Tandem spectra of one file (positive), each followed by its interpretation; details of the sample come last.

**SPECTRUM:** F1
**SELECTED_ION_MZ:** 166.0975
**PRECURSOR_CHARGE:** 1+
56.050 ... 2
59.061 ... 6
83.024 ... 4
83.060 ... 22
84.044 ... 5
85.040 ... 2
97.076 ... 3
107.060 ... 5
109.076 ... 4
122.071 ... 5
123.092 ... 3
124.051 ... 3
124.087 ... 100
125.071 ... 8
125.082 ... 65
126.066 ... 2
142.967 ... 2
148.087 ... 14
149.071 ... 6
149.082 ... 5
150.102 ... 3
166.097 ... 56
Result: Likely formula C8H11N3O ([M+H]+, ion C8H12N3O+). Retention time: 12.0 min.
Fragment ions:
- 59.061 C2H7N2+
- 83.024 C3H3N2O+
- 83.060 C4H7N2+
- 84.044 C4H6NO+
- 107.060 C6H7N2+
- 122.071 C6H8N3+
- 124.087 C6H10N3+
- 125.071 C6H9N2O+
- 148.087 C8H10N3+
- 149.071 C8H9N2O+
- 166.097 C8H12N3O+ (precursor)
Candidates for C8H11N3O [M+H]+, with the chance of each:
- N-(2,5-dimethylpyrimidin-4-yl)acetamide, CC(=O)Nc1nc(C)ncc1C (in silico), p=9%
- CC(=O)Nc1cnc(C)nc1C (in silico), p=4%
- CC(=O)Nc1nc(C)cnc1C (in silico), p=4%
- something else, p=83%

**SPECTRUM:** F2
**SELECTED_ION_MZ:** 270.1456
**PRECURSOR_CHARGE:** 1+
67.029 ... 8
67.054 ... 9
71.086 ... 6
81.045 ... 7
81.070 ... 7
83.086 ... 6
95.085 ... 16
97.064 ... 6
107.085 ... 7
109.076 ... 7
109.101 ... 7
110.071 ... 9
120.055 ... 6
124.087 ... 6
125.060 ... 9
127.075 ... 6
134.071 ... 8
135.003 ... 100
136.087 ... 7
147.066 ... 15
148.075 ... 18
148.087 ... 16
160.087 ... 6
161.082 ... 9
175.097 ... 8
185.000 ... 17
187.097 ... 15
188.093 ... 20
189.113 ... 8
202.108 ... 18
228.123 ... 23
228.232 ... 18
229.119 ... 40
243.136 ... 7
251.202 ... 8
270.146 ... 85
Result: Small ions: 161.082 C8H9N4+, 148.087 C8H10N3+, 136.087 C7H10N3+, 134.071 C7H8N3+, 127.075 C7H11O2+, 125.060 C7H9O2+, 124.087 C6H10N3+, 120.055 C6H6N3+, 110.071 C5H8N3+, 109.101 C8H13+, 109.076 C6H9N2+, 107.085 C8H11+, 97.064 C6H9O+, 95.085 C7H11+, 83.086 C6H11+, 81.070 C6H9+, 81.045 C4H5N2+, 71.086 C5H11+, 67.054 C5H7+, 67.029 C3H3N2+. No formula scored well. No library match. Retention time: 11.7 min.

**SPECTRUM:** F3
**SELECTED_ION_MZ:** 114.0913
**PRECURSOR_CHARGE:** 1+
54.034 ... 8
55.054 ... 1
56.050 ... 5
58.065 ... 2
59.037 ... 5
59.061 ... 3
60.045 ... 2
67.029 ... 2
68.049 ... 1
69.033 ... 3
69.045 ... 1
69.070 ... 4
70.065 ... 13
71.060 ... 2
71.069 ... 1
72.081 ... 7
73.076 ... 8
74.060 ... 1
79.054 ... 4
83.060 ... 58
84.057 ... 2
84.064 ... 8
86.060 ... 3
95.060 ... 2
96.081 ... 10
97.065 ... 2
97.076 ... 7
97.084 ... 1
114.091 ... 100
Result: Likely formula C6H11NO ([M+H]+, ion C6H12NO+). Retention time: 12.0 min.

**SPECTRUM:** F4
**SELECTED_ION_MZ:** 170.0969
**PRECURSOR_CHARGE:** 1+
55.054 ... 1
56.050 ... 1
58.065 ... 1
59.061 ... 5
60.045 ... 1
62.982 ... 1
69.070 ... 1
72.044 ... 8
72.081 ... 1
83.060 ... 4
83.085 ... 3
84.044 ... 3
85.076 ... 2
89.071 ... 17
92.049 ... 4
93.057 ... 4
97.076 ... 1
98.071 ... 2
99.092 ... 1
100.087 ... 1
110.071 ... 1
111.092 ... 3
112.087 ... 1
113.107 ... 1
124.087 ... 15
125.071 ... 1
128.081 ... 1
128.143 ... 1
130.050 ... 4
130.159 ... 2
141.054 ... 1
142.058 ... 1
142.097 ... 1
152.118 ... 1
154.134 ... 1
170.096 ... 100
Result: Best ion formula, uncertain: C12H12N+. Retention time: 11.8 min.

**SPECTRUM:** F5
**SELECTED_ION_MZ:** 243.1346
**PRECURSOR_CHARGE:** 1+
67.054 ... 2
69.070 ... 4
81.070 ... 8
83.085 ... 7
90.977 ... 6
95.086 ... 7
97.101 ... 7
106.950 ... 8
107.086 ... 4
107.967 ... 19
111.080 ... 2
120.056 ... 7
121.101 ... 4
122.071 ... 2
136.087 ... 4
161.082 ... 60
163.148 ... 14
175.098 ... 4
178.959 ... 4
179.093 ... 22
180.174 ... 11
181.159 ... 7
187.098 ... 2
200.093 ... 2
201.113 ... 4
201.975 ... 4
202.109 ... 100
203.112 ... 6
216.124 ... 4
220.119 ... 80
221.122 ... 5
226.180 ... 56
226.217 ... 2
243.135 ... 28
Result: Ion formula C12H15N6+; adduct and structure open. This ion alone may not settle the call. Retention time: 12.0 min.

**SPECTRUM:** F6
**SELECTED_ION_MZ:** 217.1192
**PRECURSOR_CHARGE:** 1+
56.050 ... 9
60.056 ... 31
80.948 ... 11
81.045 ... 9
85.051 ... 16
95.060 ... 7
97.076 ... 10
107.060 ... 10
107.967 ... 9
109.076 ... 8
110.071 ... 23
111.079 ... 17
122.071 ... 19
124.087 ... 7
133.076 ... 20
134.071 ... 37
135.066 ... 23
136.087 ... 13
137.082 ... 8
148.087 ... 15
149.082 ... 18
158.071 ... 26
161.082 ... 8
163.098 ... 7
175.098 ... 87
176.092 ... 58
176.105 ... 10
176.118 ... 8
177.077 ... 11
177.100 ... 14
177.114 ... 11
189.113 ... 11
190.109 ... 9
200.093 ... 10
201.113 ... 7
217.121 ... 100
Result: Best ion formula, uncertain: C10H13N6+. Retention time: 11.8 min.
Fragment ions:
- 56.050 C3H6N+
- 81.045 C4H5N2+
- 95.060 C5H7N2+
- 97.076 C5H9N2+
- 107.060 C6H7N2+
- 109.076 C6H9N2+
- 110.071 C5H8N3+
- 122.071 C6H8N3+
- 124.087 C6H10N3+
- 133.076 C8H9N2+
- 134.071 C7H8N3+
- 135.066 C6H7N4+
- 136.087 C7H10N3+
- 137.082 C6H9N4+
- 148.087 C8H10N3+
- 149.082 C7H9N4+
- 158.071 C9H8N3+
- 161.082 C8H9N4+
- 163.098 C8H11N4+
- 175.098 C9H11N4+
- 176.092 C8H10N5+
- 176.105 C9H12N4+•
- 177.100 C8H11N5+•
- 190.109 C9H12N5+
- 200.093 C10H10N5+
- 217.121 C10H13N6+ (precursor)

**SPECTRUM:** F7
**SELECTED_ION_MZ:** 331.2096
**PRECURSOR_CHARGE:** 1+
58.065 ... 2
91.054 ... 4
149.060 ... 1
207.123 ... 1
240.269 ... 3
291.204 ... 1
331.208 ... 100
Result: Small ions: 91.054 C7H7+, 58.065 C3H8N+. Often a marker: 91.054 (benzyl or tropylium); isomers are possible. No formula scored well. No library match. Retention time: 12.0 min.

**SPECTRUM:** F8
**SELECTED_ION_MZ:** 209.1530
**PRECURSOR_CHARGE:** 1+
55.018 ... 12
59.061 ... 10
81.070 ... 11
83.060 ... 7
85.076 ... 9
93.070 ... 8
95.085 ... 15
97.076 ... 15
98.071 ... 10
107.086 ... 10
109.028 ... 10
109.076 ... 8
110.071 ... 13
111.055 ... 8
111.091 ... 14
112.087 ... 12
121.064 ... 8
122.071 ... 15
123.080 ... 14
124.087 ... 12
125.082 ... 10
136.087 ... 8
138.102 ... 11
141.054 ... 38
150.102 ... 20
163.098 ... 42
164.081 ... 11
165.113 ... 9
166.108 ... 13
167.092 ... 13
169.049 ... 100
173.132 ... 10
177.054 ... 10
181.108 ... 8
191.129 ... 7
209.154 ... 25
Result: Small ions: 150.102 C8H12N3+, 138.102 C7H12N3+, 136.087 C7H10N3+, 125.082 C5H9N4+, 124.087 C6H10N3+, 123.080 C8H11O+, 121.064 C8H9O+, 109.028 C6H5O2+, 107.086 C8H11+, 98.071 C4H8N3+, 95.085 C7H11+, 93.070 C7H9+, 81.070 C6H9+, 59.061 C2H7N2+, 55.018 C3H3O+. No formula scored well. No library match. Retention time: 11.8 min.

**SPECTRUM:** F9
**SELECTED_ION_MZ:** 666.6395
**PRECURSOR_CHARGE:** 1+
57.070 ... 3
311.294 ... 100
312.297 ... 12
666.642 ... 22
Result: Best ion formula, uncertain: C42H84NO4+. Retention time: 11.8 min.
Fragment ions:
- 311.294 C20H39O2+
- 666.642 C42H84NO4+ (precursor)
Candidates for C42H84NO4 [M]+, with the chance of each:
- dimethylbis[2-(octadecanoyloxy)ethyl]azanium, CCCCCCCCCCCCCCCCCC(=O)OCC[N+](C)(C)CCOC(=O)CCCCCCCCCCCCCCCCC, p=30%
- something else, p=70%

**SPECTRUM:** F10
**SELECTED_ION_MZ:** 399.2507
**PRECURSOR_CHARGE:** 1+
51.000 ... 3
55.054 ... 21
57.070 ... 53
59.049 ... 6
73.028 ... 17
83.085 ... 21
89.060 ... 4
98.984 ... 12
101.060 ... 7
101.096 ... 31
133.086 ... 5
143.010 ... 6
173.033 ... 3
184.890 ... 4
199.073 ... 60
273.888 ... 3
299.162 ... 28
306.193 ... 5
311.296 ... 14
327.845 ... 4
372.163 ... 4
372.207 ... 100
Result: Best structure, with high confidence: Tri(butoxyethyl)phosphate, CCCCOCCOP(=O)(OCCOCCCC)OCCOCCCC (C18H39O7P, [M+H]+). Retention time: 11.8 min.
Fragment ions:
- 55.054 C4H7+
- 57.070 C4H9+ (piece *CCCC)
- 59.049 C3H7O+
- 73.028 C3H5O2+
- 83.085 C6H11+
- 89.060 C4H9O2+
- 98.984 H4O4P+
- 101.060 C5H9O2+
- 101.096 C6H13O+ (piece *CCOCCCC)
- 133.086 C6H13O3+
- 143.010 C2H8O5P+
- 199.073 C6H16O5P+
- 299.162 C12H28O6P+ (piece *OP(=O)(OCCOCCCC)OCCOCCCC)
Candidates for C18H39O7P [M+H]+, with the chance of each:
- Tri(butoxyethyl)phosphate, CCCCOCCOP(=O)(OCCOCCCC)OCCOCCCC, p=94%
- something else, p=6%

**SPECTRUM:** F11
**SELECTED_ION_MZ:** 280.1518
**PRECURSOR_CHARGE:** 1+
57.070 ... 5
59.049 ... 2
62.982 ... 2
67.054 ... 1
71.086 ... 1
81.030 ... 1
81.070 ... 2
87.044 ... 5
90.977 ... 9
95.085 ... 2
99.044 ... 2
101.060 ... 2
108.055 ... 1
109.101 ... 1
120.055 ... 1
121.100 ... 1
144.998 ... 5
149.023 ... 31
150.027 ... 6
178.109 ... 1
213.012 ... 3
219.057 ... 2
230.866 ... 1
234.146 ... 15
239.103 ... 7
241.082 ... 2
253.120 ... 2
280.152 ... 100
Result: Best ion formula, uncertain: C13H23NNaO4+. This ion alone may not settle the call. Retention time: 12.0 min.

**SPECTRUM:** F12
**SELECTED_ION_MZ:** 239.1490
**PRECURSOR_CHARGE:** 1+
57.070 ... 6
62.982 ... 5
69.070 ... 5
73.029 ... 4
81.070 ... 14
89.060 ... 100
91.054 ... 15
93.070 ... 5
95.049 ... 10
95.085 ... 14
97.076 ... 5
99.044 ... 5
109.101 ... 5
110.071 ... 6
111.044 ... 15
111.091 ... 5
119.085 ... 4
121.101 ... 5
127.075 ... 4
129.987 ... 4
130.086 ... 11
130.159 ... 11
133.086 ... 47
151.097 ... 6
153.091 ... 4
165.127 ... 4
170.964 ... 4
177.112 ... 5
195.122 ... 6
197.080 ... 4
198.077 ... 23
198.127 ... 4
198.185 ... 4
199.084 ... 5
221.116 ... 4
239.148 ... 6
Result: [M+H]+ of C10H22O6; a weak lead is pentaethylene glycol, OCCOCCOCCOCCOCCO or something close to it. Retention time: 11.9 min.
Fragment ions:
- 57.070 C4H9+
- 69.070 C5H9+
- 73.029 C3H5O2+
- 81.070 C6H9+
- 89.060 C4H9O2+
- 91.054 C7H7+
- 93.070 C7H9+
- 95.049 C6H7O+
- 95.085 C7H11+
- 99.044 C5H7O2+
- 109.101 C8H13+
- 111.044 C6H7O2+
- 121.101 C9H13+
- 133.086 C6H13O3+
- 177.112 C8H17O4+
- 195.122 C8H19O5+
- 239.148 C10H23O6+ (precursor)
Candidates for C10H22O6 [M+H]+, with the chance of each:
- pentaethylene glycol, OCCOCCOCCOCCOCCO, p=43%
- something else, p=57%

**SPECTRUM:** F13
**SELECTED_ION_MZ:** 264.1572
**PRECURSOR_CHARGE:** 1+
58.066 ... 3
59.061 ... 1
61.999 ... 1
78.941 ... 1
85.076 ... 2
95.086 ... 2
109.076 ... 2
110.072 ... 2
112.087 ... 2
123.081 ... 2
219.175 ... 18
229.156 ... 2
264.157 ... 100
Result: Small ions: 123.081 C8H11O+, 112.087 C5H10N3+, 95.086 C7H11+, 85.076 C4H9N2+. No formula scored well. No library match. Retention time: 12.0 min.

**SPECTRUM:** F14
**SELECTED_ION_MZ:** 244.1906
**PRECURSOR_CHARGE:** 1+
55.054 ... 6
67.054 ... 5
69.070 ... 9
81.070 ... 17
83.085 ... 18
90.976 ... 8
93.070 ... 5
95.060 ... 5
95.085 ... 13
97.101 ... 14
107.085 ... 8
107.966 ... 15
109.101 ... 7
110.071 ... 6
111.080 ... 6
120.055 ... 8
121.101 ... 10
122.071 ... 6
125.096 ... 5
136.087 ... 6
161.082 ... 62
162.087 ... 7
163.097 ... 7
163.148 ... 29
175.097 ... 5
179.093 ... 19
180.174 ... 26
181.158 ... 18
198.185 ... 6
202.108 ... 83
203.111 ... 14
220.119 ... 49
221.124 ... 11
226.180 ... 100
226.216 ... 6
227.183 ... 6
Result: Likely formula C13H25NO3 ([M+H]+, ion C13H26NO3+). Retention time: 11.9 min.

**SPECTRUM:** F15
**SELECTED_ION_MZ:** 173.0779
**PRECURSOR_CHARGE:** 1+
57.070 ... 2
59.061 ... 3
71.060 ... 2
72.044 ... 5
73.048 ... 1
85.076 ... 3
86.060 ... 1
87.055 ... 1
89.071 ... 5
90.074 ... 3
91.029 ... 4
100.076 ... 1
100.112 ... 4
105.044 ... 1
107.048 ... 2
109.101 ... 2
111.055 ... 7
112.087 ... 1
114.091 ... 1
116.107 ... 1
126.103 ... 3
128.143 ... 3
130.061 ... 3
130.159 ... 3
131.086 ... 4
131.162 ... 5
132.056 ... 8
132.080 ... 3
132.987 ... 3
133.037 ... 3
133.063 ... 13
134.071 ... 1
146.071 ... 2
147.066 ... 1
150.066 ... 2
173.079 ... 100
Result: Best ion formula, uncertain: C6H14NaO4+. This spectrum alone may not be enough to confirm it. Retention time: 12.0 min.

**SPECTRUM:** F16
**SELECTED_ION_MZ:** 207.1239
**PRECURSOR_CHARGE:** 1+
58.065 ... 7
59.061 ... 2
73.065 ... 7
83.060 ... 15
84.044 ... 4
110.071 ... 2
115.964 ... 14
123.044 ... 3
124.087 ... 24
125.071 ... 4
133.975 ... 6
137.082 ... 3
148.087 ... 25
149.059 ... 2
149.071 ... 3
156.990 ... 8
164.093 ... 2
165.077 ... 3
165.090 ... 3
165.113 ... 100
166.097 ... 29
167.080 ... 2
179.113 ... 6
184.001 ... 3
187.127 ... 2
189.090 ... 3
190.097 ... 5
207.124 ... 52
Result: Likely formula C10H14N4O ([M+H]+, ion C10H15N4O+). A better scan would help confirm this. Retention time: 12.0 min.
Fragment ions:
- 58.065 C3H8N+
- 73.065 C4H9O+
- 83.060 C4H7N2+
- 124.087 C6H10N3+
- 148.087 C8H10N3+
- 165.113 C8H13N4+
- 166.097 C8H12N3O+
- 190.097 C10H12N3O+
- 207.124 C10H15N4O+ (precursor)

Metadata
Source given for the study: built environment
Instrument: Q Exactive
Extract: 50% ethanol
Method: C18 positive ESI Q Exactive Plus
Surface location: microwave_table
Material: plastic surface swab
Setting: research building
Dataset: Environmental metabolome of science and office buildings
